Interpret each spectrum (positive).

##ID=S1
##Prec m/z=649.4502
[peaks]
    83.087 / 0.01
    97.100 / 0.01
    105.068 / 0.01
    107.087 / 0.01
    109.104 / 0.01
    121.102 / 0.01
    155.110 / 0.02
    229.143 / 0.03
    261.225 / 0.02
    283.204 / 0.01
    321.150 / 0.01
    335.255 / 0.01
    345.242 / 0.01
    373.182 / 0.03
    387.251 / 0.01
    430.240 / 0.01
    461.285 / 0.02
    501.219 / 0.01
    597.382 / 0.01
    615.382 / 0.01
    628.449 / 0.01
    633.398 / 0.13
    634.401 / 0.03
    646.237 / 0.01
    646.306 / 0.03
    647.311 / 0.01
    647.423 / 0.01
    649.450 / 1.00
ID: Ion formula probably C32H66NaO11+. This ion alone may not settle the call. RT = 8.3 min

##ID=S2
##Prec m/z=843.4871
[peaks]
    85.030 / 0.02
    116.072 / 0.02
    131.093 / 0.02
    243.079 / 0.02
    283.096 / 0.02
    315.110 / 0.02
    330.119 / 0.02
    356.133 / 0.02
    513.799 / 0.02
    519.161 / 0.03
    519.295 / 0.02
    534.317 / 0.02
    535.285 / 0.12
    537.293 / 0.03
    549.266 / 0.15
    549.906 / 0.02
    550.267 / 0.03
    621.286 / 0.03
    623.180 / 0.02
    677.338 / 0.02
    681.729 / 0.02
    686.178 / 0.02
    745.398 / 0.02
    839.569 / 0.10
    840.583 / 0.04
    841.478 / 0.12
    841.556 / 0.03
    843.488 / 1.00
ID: Ion formula probably C45H72NaO13+. This scan alone may not settle the call. RT = 8.5 min

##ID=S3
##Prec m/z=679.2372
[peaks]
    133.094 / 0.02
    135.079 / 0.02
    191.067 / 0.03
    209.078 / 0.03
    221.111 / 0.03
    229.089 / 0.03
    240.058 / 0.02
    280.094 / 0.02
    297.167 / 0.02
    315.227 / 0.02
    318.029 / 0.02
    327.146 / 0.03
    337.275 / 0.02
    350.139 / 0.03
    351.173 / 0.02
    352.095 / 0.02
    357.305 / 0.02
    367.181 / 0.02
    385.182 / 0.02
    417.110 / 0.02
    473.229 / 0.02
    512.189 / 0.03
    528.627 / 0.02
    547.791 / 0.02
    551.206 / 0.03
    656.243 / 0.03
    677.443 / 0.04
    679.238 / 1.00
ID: Ion formula probably C35H36N4NaO9+. This ion alone may not settle the call. RT = 8.4 min.
Peaks:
  229.089 C17H11N+•
  280.094 C15H15NNaO3+
  327.146 C17H19N4O3+
  350.139 C21H20NO4+
  512.189 C25H31NNaO9+
  679.238 precursor

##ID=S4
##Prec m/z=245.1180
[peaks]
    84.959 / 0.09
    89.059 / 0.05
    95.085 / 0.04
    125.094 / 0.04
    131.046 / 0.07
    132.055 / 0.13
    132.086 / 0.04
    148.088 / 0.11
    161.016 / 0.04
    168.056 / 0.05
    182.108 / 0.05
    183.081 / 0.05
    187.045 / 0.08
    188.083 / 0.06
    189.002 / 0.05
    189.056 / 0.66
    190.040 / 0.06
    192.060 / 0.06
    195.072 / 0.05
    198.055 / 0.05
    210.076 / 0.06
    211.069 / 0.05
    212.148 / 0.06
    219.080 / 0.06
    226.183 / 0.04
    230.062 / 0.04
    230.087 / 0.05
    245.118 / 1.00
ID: Ion formula probably C15H17O3+. RT = 8.5 min

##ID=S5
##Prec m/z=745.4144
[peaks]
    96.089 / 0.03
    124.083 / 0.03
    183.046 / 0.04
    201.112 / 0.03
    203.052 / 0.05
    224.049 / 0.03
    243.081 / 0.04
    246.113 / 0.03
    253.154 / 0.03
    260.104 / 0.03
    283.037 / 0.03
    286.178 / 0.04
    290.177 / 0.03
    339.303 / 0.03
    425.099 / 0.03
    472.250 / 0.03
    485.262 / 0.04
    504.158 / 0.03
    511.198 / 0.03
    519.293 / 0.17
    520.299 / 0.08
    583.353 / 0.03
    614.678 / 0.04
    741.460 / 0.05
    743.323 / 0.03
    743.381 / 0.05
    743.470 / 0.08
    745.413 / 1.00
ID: Ion formula probably C39H62NaO12+. RT = 8.4 min

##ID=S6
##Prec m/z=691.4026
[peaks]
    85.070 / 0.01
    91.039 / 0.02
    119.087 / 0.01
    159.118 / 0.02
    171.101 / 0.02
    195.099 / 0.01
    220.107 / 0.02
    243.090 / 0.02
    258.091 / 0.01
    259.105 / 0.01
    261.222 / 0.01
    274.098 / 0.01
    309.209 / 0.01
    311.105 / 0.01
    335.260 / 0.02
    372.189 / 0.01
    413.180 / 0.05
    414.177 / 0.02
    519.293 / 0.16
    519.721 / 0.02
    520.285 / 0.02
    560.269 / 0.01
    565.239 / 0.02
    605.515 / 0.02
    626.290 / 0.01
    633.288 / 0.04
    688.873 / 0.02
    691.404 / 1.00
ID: Ion formula probably C36H60NaO11+. This scan alone may not settle the call. RT = 8.5 min.
Peaks:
  91.039 C3H7O3+
  171.101 C9H15O3+
  195.099 C9H16NaO3+
  261.222 C18H29O+
  519.293 C27H44NaO8+
  691.404 precursor

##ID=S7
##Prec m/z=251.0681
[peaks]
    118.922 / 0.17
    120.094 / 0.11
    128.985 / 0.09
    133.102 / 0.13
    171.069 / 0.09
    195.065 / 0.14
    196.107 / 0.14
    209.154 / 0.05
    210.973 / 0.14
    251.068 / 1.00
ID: Ion formula probably C14H12NaO3+. This scan alone may not settle the call. RT = 8.4 min

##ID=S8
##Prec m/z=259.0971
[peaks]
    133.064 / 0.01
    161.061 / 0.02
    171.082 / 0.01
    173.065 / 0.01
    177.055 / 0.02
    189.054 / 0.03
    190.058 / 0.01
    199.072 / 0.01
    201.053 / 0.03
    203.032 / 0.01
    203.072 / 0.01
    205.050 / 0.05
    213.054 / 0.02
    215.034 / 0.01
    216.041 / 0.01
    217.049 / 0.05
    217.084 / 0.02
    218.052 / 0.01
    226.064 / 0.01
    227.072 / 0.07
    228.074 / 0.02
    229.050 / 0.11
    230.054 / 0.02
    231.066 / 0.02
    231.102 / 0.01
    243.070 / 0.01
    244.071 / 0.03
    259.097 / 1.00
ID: Ion formula probably C15H15O4+. May be an in-source fragment. RT = 8.5 min.
Peaks:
  133.064 C9H9O+
  161.061 C10H9O2+ (loss of C5H6O2)
  171.082 C12H11O+ (loss of C3H4O3)
  177.055 C10H9O3+ (loss of C5H6O)
  189.054 C11H9O3+ (loss of C4H6O)
  205.050 C11H9O4+ (loss of C4H6)
  215.034 C12H7O4+ (loss of C3H8)
  217.049 C12H9O4+ (loss of C3H6)
  229.050 C13H9O4+ (loss of C2H6)
  231.066 C13H11O4+ (loss of C2H4)
  231.102 C14H15O3+ (loss of CO)
  259.097 precursor

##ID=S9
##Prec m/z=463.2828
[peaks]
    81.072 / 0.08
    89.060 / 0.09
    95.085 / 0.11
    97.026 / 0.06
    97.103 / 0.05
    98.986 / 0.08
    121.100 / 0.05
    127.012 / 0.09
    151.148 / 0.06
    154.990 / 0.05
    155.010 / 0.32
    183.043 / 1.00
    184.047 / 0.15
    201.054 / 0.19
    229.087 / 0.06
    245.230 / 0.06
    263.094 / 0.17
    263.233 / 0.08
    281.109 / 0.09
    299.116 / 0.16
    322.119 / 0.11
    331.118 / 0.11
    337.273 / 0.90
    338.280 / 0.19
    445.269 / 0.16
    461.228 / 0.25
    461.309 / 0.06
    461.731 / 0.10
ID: Composition C23H44O7P+; not identified further. This scan alone may not settle the call. RT = 8.4 min

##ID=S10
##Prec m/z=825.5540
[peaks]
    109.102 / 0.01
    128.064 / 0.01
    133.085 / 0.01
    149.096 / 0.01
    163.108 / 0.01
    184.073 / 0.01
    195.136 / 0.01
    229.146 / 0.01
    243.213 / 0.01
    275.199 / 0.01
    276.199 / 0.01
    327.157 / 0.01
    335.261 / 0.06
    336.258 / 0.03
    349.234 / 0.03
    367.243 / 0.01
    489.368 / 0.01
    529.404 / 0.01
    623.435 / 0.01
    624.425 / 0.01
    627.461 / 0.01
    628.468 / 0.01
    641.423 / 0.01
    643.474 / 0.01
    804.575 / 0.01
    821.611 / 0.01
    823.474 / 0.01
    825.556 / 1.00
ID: Fragments with one fitting formula: 163.108 C6H15N2O3+, 149.096 C10H13O+. RT = 8.2 min

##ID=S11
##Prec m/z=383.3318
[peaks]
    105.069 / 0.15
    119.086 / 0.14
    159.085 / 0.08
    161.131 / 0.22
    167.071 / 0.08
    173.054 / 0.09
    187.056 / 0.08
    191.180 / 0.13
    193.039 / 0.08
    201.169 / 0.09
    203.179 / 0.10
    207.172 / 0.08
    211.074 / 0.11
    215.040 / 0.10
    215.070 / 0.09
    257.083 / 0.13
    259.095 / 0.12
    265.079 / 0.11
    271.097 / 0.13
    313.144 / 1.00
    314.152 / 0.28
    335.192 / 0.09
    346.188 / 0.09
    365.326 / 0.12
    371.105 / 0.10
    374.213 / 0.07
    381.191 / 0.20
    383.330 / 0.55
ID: Ion formula probably C27H43O+. This scan alone may not settle the call. Some main peaks are unassigned, so the spectrum may be mixed. RT = 8.5 min

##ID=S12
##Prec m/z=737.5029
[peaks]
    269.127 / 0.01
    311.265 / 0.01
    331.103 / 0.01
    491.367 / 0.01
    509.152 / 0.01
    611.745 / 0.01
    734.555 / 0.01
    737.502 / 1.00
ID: Ion formula probably C36H74NaO13+. This ion alone may not settle the call. RT = 8.3 min

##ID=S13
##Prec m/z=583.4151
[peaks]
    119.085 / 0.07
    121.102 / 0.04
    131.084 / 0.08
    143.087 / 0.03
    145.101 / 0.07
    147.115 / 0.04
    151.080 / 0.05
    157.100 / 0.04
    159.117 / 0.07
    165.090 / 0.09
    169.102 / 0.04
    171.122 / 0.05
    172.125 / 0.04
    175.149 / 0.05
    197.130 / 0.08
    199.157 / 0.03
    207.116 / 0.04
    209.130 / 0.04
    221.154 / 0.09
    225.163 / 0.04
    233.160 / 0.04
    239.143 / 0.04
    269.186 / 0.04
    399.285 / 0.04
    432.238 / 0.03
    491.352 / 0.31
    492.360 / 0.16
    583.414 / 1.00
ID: Ion formula probably C40H55O3+. RT = 8.2 min.
Structure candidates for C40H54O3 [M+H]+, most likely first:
  Cyclodiadinoxanthin, CC(C#CC1=C(C)CC(O)CC1(C)C)=CC=CC(C)=CC=CC=C(C)C=CC=C(C)C=CC12OC(CC1(C)C)CC2(C)O (9%)
  Adonixanthin, CC(C=CC=C(C)C=CC1=C(C)CC(O)CC1(C)C)=CC=CC=C(C)C=CC=C(C)C=CC1=C(C)C(=O)C(O)CC1(C)C (8%)
  CC(C#CC1=C(C)CC(O)CC1(C)C)=CC=CC(C)=CC=CC=C(C)C=CC=C(C)C=CC(=O)C1(C)CC(O)CC1(C)C (in silico) (5%)
  not listed (78%)
Peaks:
  119.085 C9H11+
  121.102 C9H13+
  145.101 C11H13+
  159.117 C12H15+
  169.102 C13H13+
  172.125 C13H16+•
  175.149 C13H19+
  207.116 C16H15+
  221.154 C14H21O2+
  239.143 C17H19O+
  491.352 C33H47O3+ (loss of C7H8)
  492.360 C33H48O3+•
  583.414 precursor

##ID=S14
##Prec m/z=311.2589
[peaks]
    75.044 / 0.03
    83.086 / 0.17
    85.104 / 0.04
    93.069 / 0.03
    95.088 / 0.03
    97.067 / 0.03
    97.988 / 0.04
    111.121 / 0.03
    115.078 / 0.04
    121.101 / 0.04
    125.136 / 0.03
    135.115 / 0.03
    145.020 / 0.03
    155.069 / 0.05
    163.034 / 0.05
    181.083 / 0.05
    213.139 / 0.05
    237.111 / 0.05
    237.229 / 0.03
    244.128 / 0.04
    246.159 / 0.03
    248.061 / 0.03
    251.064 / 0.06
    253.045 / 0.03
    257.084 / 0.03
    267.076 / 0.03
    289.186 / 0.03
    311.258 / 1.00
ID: Ion formula probably C19H35O3+. RT = 8.3 min

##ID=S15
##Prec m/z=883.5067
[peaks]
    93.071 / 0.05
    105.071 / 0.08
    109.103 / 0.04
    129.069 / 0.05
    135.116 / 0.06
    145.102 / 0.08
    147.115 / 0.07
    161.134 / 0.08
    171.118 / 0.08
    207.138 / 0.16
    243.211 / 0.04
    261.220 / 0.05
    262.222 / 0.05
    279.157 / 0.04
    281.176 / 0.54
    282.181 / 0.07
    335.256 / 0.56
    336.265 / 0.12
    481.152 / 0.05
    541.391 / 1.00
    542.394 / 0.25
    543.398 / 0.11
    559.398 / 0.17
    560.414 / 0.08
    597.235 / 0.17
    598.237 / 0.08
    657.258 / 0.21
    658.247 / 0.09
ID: Fragments with one fitting formula: 145.102 C11H13+, 105.071 C8H9+. RT = 8.4 min

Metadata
Species: Citrus sinensis
MS platform: maXis 4G
Preparation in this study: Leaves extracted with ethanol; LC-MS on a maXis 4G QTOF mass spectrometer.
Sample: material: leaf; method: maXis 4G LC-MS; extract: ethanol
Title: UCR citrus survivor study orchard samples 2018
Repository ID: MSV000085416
